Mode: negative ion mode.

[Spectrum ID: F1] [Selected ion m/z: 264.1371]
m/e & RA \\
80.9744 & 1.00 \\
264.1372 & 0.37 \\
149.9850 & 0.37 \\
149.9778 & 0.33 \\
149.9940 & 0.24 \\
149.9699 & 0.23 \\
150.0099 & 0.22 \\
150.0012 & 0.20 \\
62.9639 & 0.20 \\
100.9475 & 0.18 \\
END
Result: The ion is C11H23NO4P-. A better scan would help confirm this. RT = 208 s CE 35.

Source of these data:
Organism: Homo sapiens
Mass spectrometer: Thermo Fusion Tribrid Orbitrap
This injection: material: colon biopsy; clinical group: non-IBD control; treatment: none (non-IBD control); sample source: Biopsy; factor: Control; chromatography: Reversed phase; ACQUITY UPLC CSH C18 (100 x 1 mm, 1.7 um)
Dataset: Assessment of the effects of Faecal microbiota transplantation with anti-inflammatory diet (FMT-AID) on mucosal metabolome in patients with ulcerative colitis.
